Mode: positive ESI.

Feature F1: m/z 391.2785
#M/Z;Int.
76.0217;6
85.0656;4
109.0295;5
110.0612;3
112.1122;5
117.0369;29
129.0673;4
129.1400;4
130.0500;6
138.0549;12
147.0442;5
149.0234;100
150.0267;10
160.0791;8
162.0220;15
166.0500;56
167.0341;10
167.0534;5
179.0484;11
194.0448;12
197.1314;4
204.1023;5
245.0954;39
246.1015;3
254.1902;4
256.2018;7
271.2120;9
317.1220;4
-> Small ions: 130.0500 C5H8NO3+, 112.1122 C7H14N+. Retention time: 0.9 min.

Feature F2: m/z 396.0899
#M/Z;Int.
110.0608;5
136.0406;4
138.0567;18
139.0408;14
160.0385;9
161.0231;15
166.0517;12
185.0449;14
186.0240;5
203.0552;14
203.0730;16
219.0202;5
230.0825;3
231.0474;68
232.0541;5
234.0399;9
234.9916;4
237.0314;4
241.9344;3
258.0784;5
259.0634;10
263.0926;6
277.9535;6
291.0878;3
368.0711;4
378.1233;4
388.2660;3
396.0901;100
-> [M+Na]+ of C15H19NO10; a weak lead is DIMBOA + O-Hex, COc1ccc2c(c1)OC(OC1OC(CO)C(O)C(O)C1O)C(=O)N2O or something close to it. This scan alone may not settle the call. Retention time: 0.9 min.
Structure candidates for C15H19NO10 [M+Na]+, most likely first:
0.63 DIMBOA + O-Hex, COc1ccc2c(c1)OC(OC1OC(CO)C(O)C(O)C1O)C(=O)N2O
0.04 O=C1C(OC2OC(CO)C(O)C(O)C2O)Oc2cc(CO)ccc2N1O
0.03 COC(=O)CC(C=CC(=O)O)=C(C#N)OC1OC(CO)C(O)C(O)C1O
0.30 other
Annotated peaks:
110.0608 = C6H8NO+
160.0385 = C9H6NO2+
161.0231 = C9H5O3+
185.0449 = C8H9O5+
186.0240 = C3H8NO8+
203.0552 = C8H11O6+ (loss of C7H8NNaO4)
203.0730 = C15H9N+•
230.0825 = C13H12NO3+ (loss of C2H7NaO7)
231.0474 = C7H12NaO7+ (loss of C8H7NO3)
234.0399 = C11H8NO5+ (loss of C4H11NaO5)
263.0926 = C14H15O5+ (loss of CH4NNaO5)
396.0901 = C15H19NNaO10+ precursor

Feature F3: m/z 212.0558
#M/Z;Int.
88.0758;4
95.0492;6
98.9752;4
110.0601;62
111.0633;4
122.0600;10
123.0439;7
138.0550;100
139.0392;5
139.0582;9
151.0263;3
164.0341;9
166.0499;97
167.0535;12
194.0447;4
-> Likely DIMBOA, COc1ccc2c(c1)OC(O)C(=O)N2O (C9H9NO5, [M+H]+). Class: Benzoxazines. Retention time: 0.9 min.
Structure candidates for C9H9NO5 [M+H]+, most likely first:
0.78 DIMBOA, COc1ccc2c(c1)OC(O)C(=O)N2O
0.22 other
Annotated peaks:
95.0492 = C6H7O+ (loss of C3H3NO4)
110.0601 = C6H8NO+ (loss of C3H2O4)
122.0600 = C7H8NO+ (loss of C2H2O4)
123.0439 = C7H7O2+ (loss of C2H3NO3)
138.0550 = C7H8NO2+ (loss of C2H2O3)
139.0392 = C7H7O3+ (loss of C2H3NO2)
164.0341 = C8H6NO3+ (loss of CH4O2)
166.0499 = C8H8NO3+ (loss of CH2O2)
194.0447 = C9H8NO4+ (loss of H2O)

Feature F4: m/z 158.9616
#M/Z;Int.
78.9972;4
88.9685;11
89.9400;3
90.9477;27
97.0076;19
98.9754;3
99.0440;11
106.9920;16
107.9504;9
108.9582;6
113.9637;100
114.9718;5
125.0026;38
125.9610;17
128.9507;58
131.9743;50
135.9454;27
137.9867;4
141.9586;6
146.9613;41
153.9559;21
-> Likely inorganic or metal-containing ion. Retention time: 0.9 min.

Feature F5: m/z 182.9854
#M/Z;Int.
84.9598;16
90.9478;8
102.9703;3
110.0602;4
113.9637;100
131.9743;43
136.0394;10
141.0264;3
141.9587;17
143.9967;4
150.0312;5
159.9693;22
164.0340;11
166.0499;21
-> Likely inorganic or metal-containing ion. Retention time: 0.9 min.

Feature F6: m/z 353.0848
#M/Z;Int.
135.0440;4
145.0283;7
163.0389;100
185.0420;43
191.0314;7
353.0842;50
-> [M+Na]+ of C14H18O9; probably Vanillic acid 4-beta-d-glucoside, COc1cc(C(=O)O)ccc1OC1OC(CO)C(O)C(O)C1O or a near isomer. Retention time: 0.9 min.
Structure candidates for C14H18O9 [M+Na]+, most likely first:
0.10 Vanillic acid 4-beta-d-glucoside, COc1cc(C(=O)O)ccc1OC1OC(CO)C(O)C(O)C1O
0.90 other
Annotated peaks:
145.0283 = C9H5O2+
163.0389 = C9H7O3+ (loss of C5H11NaO6)
185.0420 = C6H10NaO5+ (loss of C8H8O4)
191.0314 = C8H8NaO4+ (loss of C6H10O5)
353.0842 = C14H18NaO9+ precursor

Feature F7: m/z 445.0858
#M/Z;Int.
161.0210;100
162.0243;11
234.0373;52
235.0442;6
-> Tentative composition C18H18N2NaO10+. Retention time: 1.0 min.
Annotated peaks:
161.0210 = C7H6NaO3+
234.0373 = C9H9NNaO5+
235.0442 = C8H11O8+

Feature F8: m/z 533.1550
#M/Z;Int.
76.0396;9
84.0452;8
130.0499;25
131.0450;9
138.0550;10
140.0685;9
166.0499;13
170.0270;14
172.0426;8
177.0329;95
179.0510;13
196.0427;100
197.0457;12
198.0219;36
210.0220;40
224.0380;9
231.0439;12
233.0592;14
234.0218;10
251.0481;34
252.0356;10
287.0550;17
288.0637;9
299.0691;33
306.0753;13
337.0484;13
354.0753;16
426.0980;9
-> Likely formula C20H28N4O11S ([M+H]+, ion C20H29N4O11S+). Retention time: 1.0 min.
Annotated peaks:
76.0396 = C2H6NO2+
84.0452 = C4H6NO+
130.0499 = C5H8NO3+
131.0450 = C4H7N2O3+
138.0550 = C7H8NO2+
166.0499 = C8H8NO3+
170.0270 = C7H8NO2S+
172.0426 = C7H10NO2S+
179.0510 = C8H9N3S+•
196.0427 = C9H10NO2S+
198.0219 = C8H8NO3S+
210.0220 = C9H8NO3S+
224.0380 = C10H10NO3S+
252.0356 = C7H10NO9+
288.0637 = C10H14N3O5S+
299.0691 = C12H15N2O5S+
337.0484 = C14H13N2O6S+ (loss of C6H16N2O5)
354.0753 = C14H16N3O6S+ (loss of C6H13NO5)

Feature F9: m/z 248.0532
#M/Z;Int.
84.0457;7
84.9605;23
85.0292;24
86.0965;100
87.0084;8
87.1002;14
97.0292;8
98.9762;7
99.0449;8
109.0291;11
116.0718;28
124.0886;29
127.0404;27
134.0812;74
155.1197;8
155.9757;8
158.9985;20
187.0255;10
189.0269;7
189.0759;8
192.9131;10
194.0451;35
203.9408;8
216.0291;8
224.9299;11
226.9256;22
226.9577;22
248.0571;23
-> Small ions: 134.0812 C5H12NO3+, 109.0291 C6H5O2+, 99.0449 C5H7O2+, 97.0292 C5H5O2+, 87.0084 C3H3O3+, 85.0292 C4H5O2+. Retention time: 1.0 min.

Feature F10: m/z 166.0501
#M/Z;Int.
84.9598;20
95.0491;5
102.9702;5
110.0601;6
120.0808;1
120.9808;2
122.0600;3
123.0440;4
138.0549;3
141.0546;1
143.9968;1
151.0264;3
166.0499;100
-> Ion formula C8H8NO3+; adduct and structure open. May be an in-source fragment. Retention time: 1.0 min.

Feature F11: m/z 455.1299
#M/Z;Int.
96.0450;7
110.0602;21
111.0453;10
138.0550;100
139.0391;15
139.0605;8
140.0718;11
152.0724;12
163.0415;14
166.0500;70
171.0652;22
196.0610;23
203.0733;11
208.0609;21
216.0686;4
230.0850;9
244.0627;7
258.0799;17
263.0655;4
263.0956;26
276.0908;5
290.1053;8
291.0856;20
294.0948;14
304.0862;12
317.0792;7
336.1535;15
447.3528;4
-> Small ions: 139.0391 C7H7O3+, 96.0450 C5H6NO+. Retention time: 1.0 min.

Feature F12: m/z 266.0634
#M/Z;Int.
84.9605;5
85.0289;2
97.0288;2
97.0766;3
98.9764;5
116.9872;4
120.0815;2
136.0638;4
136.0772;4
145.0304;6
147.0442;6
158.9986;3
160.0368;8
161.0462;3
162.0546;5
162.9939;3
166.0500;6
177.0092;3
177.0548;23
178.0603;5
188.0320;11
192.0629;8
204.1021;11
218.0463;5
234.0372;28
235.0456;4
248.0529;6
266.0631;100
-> Tentative composition C10H13NNaO6+. Retention time: 1.0 min.
Annotated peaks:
85.0289 = C4H5O2+ (loss of C6H8NNaO4)
97.0288 = C5H5O2+ (loss of C5H8NNaO4)
120.0815 = C8H10N+ (loss of C2H3NaO6)
147.0442 = C9H7O2+ (loss of CH6NNaO4)
160.0368 = C7H7NNaO2+ (loss of C3H6O4)
162.0546 = C9H8NO2+ (loss of CH5NaO4)
166.0500 = C8H8NO3+ (loss of C2H5NaO3)
177.0548 = C10H9O3+ (loss of H4NNaO3)
188.0320 = C8H7NNaO3+ (loss of C2H6O3)
192.0629 = C8H11NNaO3+ (loss of C2H2O3)
234.0372 = C9H9NNaO5+ (loss of CH4O)
235.0456 = C9H10NNaO5+•
248.0529 = C10H11NNaO5+ (loss of H2O)
266.0631 = C10H13NNaO6+ precursor

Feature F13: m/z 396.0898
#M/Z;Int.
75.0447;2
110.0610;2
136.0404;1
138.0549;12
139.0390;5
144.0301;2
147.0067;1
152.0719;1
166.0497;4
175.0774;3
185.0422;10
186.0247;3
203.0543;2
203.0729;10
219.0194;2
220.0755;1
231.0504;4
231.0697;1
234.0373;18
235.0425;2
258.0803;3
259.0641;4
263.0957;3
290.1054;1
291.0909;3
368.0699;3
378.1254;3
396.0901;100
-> Likely formula C15H19NO10 ([M+Na]+, ion C15H19NNaO10+). This scan alone may not settle the call. Retention time: 1.0 min.
Structure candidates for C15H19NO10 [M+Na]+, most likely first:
0.18 DIMBOA + O-Hex, COc1ccc2c(c1)OC(OC1OC(CO)C(O)C(O)C1O)C(=O)N2O
0.07 COC(=O)CC(C=CC(=O)O)=C(C#N)OC1OC(CO)C(O)C(O)C1O
0.75 other
Annotated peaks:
75.0447 = C3H7O2+
110.0610 = C6H8NO+
138.0549 = C7H8NO2+
139.0390 = C7H7O3+
144.0301 = C5H6NO4+
166.0497 = C8H8NO3+
185.0422 = C6H10NaO5+
186.0247 = C3H8NO8+
203.0543 = C8H11O6+ (loss of C7H8NNaO4)
203.0729 = C15H9N+•
231.0504 = C9H11O7+ (loss of C6H8NNaO3)
231.0697 = C6H15O9+ (loss of C9H4NNaO)
234.0373 = C9H9NNaO5+ (loss of C6H10O5)
368.0699 = C14H17NaO10+•
396.0901 = C15H19NNaO10+ precursor

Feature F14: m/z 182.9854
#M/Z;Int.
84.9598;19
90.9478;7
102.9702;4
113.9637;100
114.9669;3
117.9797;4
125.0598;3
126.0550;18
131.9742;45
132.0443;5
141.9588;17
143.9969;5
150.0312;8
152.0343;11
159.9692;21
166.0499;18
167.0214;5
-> Likely inorganic or metal-containing ion. Retention time: 1.0 min.

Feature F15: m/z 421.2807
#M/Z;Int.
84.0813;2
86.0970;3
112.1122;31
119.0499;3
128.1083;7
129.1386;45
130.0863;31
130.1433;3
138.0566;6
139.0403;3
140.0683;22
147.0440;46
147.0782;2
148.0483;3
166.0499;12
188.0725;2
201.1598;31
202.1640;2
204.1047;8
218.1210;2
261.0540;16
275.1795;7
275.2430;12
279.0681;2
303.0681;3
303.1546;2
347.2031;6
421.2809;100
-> Likely formula C22H36N4O4 ([M+H]+, ion C22H37N4O4+). Retention time: 1.1 min.
Annotated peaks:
84.0813 = C5H10N+
86.0970 = C5H12N+
112.1122 = C7H14N+
119.0499 = C8H7O+
129.1386 = C7H17N2+
130.0863 = C6H12NO2+
140.0683 = C5H8N4O+•
147.0440 = C9H7O2+
166.0499 = C8H8NO3+
201.1598 = C10H21N2O2+
275.2430 = C13H31N4O2+ (loss of C9H6O2)
421.2809 = C22H37N4O4+ precursor

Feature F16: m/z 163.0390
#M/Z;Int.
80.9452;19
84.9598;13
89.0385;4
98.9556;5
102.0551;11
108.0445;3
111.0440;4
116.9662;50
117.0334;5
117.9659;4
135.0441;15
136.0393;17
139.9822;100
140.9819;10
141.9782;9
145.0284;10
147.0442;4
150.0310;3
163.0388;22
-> Tentative composition C9H7O3+. Some main peaks are unassigned, so the spectrum may be mixed. Retention time: 1.1 min.

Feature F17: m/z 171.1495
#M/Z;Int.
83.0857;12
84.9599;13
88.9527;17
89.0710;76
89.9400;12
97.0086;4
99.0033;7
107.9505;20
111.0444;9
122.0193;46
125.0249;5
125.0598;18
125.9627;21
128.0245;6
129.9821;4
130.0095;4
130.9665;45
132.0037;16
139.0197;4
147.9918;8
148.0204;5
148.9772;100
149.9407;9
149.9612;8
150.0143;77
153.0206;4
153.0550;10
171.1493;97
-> Tentative composition C9H19N2O+. This scan alone may not settle the call. Some main peaks are unassigned, so the spectrum may be mixed. Retention time: 1.1 min.

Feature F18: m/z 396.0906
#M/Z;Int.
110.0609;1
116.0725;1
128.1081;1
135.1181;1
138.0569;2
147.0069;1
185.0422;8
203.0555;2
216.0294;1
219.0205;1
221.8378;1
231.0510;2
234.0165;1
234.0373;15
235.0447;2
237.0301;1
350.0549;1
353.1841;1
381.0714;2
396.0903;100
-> [M+Na]+ of C15H19NO10; probably DIMBOA + O-Hex, COc1ccc2c(c1)OC(OC1OC(CO)C(O)C(O)C1O)C(=O)N2O or a near isomer. Retention time: 1.1 min.
Structure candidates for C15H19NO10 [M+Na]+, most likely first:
0.74 DIMBOA + O-Hex, COc1ccc2c(c1)OC(OC1OC(CO)C(O)C(O)C1O)C(=O)N2O
0.26 other
Annotated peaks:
185.0422 = C6H10NaO5+
203.0555 = C8H11O6+ (loss of C7H8NNaO4)
231.0510 = C9H11O7+ (loss of C6H8NNaO3)
234.0373 = C9H9NNaO5+ (loss of C6H10O5)
235.0447 = C8H11O8+ (loss of C7H8NNaO2)
396.0903 = C15H19NNaO10+ precursor

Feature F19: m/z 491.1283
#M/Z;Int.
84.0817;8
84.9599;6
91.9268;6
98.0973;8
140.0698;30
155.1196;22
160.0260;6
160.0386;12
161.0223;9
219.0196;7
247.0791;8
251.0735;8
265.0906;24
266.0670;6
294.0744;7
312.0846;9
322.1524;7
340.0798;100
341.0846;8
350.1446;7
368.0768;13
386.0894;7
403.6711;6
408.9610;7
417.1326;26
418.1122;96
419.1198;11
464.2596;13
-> Small ions: 98.0973 C6H12N+, 84.0817 C5H10N+. Retention time: 1.1 min.

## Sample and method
Organism: Zea mays with Bacillus subtilis
Mass spectrometer: Q-Exactive
Preparation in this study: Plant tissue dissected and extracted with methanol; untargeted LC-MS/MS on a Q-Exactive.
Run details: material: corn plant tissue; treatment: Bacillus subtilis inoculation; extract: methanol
Dataset: Corn-Bacillus Interaction V
